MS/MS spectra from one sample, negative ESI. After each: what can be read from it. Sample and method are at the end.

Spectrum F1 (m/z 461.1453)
59.0138 (33) [C2H3O2-]
119.0502 (25) [C8H7O-]
134.0374 (20) [C8H6O2-•]
135.0452 (71) [C8H7O2-]
163.0400 (38) [C9H7O3-]
179.0349 (76) [C9H7O4-]
193.0505 (24) [C10H9O4-]
299.0922 (100)
300.0957 (9)
461.1446 (25) [C23H25O10- (precursor)]
-> Likely formula C23H26O10 ([M-H]-, ion C23H25O10-). Collision energy 27.5.

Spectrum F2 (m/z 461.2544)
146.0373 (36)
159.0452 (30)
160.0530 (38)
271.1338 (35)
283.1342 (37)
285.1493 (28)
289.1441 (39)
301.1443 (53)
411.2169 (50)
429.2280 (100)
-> Best ion formula, uncertain: C26H37O7-. Collision energy 27.5.

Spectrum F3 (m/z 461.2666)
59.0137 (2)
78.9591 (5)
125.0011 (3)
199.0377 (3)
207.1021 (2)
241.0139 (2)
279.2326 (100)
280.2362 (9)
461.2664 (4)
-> Likely formula C23H43O7P ([M-H]-, ion C23H42O7P-). Collision energy 27.5.

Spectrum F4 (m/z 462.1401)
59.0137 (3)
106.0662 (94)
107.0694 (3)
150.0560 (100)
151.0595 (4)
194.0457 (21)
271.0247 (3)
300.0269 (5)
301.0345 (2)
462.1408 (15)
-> Fragments with one fitting formula: 106.0662 C7H8N-. Collision energy 27.5.

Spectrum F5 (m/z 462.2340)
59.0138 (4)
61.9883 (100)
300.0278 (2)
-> Formula candidates: C21H36NO10- 0.68. Collision energy 27.5.

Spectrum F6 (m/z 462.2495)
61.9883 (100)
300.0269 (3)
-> Best ion formula, uncertain: C25H36NO7-. Collision energy 27.5.

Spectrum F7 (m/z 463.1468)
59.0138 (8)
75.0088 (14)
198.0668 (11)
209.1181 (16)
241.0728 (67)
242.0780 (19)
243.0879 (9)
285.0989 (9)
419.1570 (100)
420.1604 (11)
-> Likely formula C20H24N4O9 ([M-H]-, ion C20H23N4O9-). Collision energy 27.5.

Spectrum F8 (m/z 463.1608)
59.0138 (31) [C2H3O2-]
61.9883 (6)
198.0682 (5)
226.0634 (53) [C14H10O3-•]
227.0669 (3)
241.0869 (100) [C15H13O3-]
242.0905 (8)
271.0244 (8)
300.0272 (10)
301.0338 (4)
-> [M+CH3COO]- of C21H24O8; probably Desoxyrhaponticin, COc1ccc(C=Cc2cc(O)cc(OC3OC(CO)C(O)C(O)C3O)c2)cc1 or a near isomer. Likely class: Stilbenes. Collision energy 27.5.
Candidates for C21H24O8 [M+CH3COO]-, with the chance of each: 13% Desoxyrhaponticin, COc1ccc(C=Cc2cc(O)cc(OC3OC(CO)C(O)C(O)C3O)c2)cc1; 10% Pinostilbenoside, COc1cc(O)cc(C=Cc2ccc(OC3OC(CO)C(O)C(O)C3O)cc2)c1; 5% 5-O-methyl-(E)-resveratrol 3-O-glucopyranoside, COc1cc(C=Cc2ccc(O)cc2)cc(OC2OC(CO)C(O)C(O)C2O)c1; 72% other

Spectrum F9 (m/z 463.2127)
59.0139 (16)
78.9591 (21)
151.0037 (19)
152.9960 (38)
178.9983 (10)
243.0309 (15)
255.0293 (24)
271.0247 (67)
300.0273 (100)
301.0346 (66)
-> Best ion formula, uncertain: C28H31O6-. Much of the strong signal is not assigned to this ion. Collision energy 27.5.

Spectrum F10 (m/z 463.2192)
59.0138 (8) [C2H3O2-]
71.0138 (5) [C3H3O2-]
209.1181 (100) [C12H17O3-]
210.1216 (7)
227.1288 (17) [C12H19O4-]
253.0926 (14)
255.0299 (8)
271.0246 (18)
300.0273 (26)
301.0345 (15)
-> Likely formula C21H36O11 ([M-H]-, ion C21H35O11-). Collision energy 27.5.

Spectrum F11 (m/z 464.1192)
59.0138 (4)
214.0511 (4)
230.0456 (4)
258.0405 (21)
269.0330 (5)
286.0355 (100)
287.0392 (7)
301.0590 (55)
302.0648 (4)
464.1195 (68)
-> Best ion formula, uncertain: C21H22NO11-. Collision energy 27.5.

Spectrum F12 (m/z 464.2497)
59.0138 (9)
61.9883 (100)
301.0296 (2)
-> Formula candidates: C21H38NO10- 0.82. Fragments with one fitting formula: 59.0138 C2H3O2-. Collision energy 27.5.

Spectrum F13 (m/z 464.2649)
59.0137 (20) [C2H3O2-]
59.9777 (4)
61.9883 (100)
70.0754 (11)
98.0842 (3)
101.8607 (3)
301.0315 (6)
446.1439 (3)
-> Best ion formula, uncertain: C25H38NO7-. Collision energy 27.5.

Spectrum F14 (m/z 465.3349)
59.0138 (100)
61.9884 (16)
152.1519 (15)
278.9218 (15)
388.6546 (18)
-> Formula candidates: C24H50O6P- 0.29. Fragments with one fitting formula: 59.0138 C2H3O2-. Collision energy 27.5.

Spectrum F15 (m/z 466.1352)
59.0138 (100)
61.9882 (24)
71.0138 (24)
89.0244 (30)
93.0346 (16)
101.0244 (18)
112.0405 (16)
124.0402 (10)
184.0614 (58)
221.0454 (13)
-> Fragments with one fitting formula: 112.0405 C5H6NO2-, 101.0244 C4H5O3-, 93.0346 C6H5O-, 89.0244 C3H5O3-, 71.0138 C3H3O2-, 59.0138 C2H3O2-. Commonly read as 93.0346 (phenolate), 89.0244 (lactate), though other structures fit. Collision energy 27.5.

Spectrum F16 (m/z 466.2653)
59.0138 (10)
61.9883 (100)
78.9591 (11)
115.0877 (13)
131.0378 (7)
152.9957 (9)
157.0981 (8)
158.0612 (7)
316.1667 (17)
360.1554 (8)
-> Fragments with one fitting formula: 158.0612 C10H8NO-, 115.0877 C5H11N2O-, 59.0138 C2H3O2-. Collision energy 27.5.

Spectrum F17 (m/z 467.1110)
59.0137 (16) [C2H3O2-]
61.9883 (51)
71.0138 (4)
73.0293 (4) [C3H5O2-]
89.0244 (4) [C3H5O3-]
101.0243 (3)
119.0502 (37) [C8H7O-]
163.0400 (100) [C9H7O3-]
164.0436 (4)
325.0927 (5)
-> Best ion formula, uncertain: C22H24ClO9-. Collision energy 27.5.

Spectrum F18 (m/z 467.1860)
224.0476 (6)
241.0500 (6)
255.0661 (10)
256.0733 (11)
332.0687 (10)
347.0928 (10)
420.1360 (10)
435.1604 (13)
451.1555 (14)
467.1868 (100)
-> Neutral losses: CH4O to 435.1604. Collision energy 27.5.

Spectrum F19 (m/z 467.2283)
75.0087 (76) [C2H3O3-]
135.0299 (100) [C4H7O5-]
174.0168 (77) [C6H6O6-•]
277.2177 (53) [C18H29O2-]
293.2124 (31) [C18H29O3-]
305.2122 (70) [C19H29O3-]
331.1916 (93) [C20H27O4-]
345.2067 (74)
349.2009 (39)
371.1860 (76)
-> Likely formula C24H36O9 ([M-H]-, ion C24H35O9-). Collision energy 27.5.

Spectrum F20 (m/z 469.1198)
59.0138 (72) [C2H3O2-]
71.0138 (100) [C3H3O2-]
85.0293 (57) [C4H5O2-]
89.0244 (63) [C3H5O3-]
101.0243 (47) [C4H5O3-]
112.9880 (41) [C4HO4-]
113.0244 (35) [C5H5O3-]
119.0347 (32) [C4H7O4-]
181.0508 (69) [C9H9O4-]
343.1058 (54)
-> Best ion formula, uncertain: C17H25O15-. Collision energy 27.5.

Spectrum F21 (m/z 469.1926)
59.0138 (37) [C2H3O2-]
61.9883 (26)
71.0138 (29) [C3H3O2-]
89.0245 (32) [C3H5O3-]
101.0245 (21) [C4H5O3-]
113.0246 (14) [C5H5O3-]
127.0766 (29) [C7H11O2-]
129.0559 (37) [C6H9O3-]
297.1190 (100)
469.1892 (15) [C19H33O13- (precursor)]
-> Composition C19H33O13-; not identified further. Collision energy 27.5.

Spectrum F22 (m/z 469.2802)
71.0138 (23) [C3H3O2-]
85.0295 (21) [C4H5O2-]
87.0087 (36) [C3H3O3-]
97.0295 (14) [C5H5O2-]
129.0193 (26) [C5H5O4-]
191.0560 (16) [C7H11O6-]
241.2171 (28)
255.2331 (19) [C16H31O2-]
277.2169 (100)
469.2807 (92) [C25H41O8- (precursor)]
-> Likely formula C25H42O8 ([M-H]-, ion C25H41O8-). Likely class: Fatty Acyls. Collision energy 27.5.

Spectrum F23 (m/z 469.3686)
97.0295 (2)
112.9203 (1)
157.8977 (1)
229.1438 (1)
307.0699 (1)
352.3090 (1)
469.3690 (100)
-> Best ion formula, uncertain: C31H49O3-. Collision energy 27.5.

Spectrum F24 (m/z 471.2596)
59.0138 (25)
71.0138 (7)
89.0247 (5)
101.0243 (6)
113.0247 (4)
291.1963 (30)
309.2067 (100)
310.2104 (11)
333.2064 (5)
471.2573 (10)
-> Likely formula C24H40O9 ([M-H]-, ion C24H39O9-). Collision energy 27.5.

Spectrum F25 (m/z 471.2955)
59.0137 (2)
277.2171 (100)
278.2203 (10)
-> Likely formula C25H44O8 ([M-H]-, ion C25H43O8-). Collision energy 27.5.

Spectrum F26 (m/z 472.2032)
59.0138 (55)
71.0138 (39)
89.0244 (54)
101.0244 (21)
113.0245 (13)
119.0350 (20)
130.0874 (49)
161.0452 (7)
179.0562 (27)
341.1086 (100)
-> Fragments with one fitting formula: 130.0874 C6H12NO2-, 113.0245 C5H5O3-, 101.0244 C4H5O3-, 89.0244 C3H5O3-, 71.0138 C3H3O2-, 59.0138 C2H3O2-. Commonly read as 89.0244 (lactate), though other structures fit. Collision energy 27.5.

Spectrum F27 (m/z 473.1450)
59.0138 (100) [C2H3O2-]
119.0502 (18) [C8H7O-]
127.0765 (11) [C7H11O2-]
129.0557 (23) [C6H9O3-]
139.0401 (19) [C7H7O3-]
163.0401 (26) [C9H7O3-]
189.0768 (41) [C8H13O5-]
195.0815 (15) [C14H11O-]
221.0972 (22) [C16H13O-]
473.1449 (54) [C24H25O10- (precursor)]
-> Best ion formula, uncertain: C24H25O10-. Collision energy 27.5.

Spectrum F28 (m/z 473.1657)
59.0138 (93) [C2H3O2-]
71.0138 (68) [C3H3O2-]
89.0244 (100) [C3H5O3-]
101.0244 (39) [C4H5O3-]
113.0243 (29) [C5H5O3-]
119.0349 (42) [C4H7O4-]
143.0348 (11) [C6H7O4-]
161.0453 (16) [C6H9O5-]
179.0560 (84) [C6H11O6-]
221.0453 (28)
-> Likely formula C21H30O12 ([M-H]-, ion C21H29O12-). Collision energy 27.5.

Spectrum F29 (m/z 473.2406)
59.0138 (100) [C2H3O2-]
60.0171 (2)
61.9883 (5)
71.0140 (2)
-> Best ion formula, uncertain: C23H37O10-. Collision energy 27.5.

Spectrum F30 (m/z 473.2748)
59.0138 (89) [C2H3O2-]
61.9883 (19)
71.0138 (64) [C3H3O2-]
89.0244 (62) [C3H5O3-]
101.0244 (17) [C4H5O3-]
113.0244 (14) [C5H5O3-]
134.0473 (10)
179.0557 (13)
277.2172 (14)
293.2120 (100)
-> Best ion formula, uncertain: C24H41O9-. Likely class: Fatty Acyls. Collision energy 27.5.

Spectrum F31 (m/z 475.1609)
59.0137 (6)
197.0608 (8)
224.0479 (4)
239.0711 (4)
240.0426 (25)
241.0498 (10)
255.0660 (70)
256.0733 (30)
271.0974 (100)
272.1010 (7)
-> Composition C24H27O10-; not identified further. Collision energy 27.5.

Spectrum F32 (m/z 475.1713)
59.0138 (27) [C2H3O2-]
71.0138 (14) [C3H3O2-]
89.0245 (9) [C3H5O3-]
101.0243 (8) [C4H5O3-]
134.0611 (20) [C8H8NO-]
148.0403 (28) [C8H6NO2-]
160.0403 (10) [C9H6NO2-]
267.1134 (9)
295.1085 (42)
475.1712 (100) [C23H27N2O9- (precursor)]
-> Likely formula C23H28N2O9 ([M-H]-, ion C23H27N2O9-). Collision energy 27.5.

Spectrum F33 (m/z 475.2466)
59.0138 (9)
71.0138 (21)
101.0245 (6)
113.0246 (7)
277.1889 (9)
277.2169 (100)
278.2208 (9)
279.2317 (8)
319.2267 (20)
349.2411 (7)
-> Best ion formula, uncertain: C24H40ClO7-. Collision energy 27.5.

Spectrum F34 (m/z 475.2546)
59.0138 (100) [C2H3O2-]
61.9883 (5)
71.0137 (3)
89.0245 (3)
101.0245 (2)
113.0247 (2)
-> Best ion formula, uncertain: C23H39O10-. Collision energy 27.5.

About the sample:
Species named by the depositors: Bletilla striata
Instrument: Q Exactive
Dataset: Reference metabolome of Bletilla striata, several tissues, redundant spectra removed
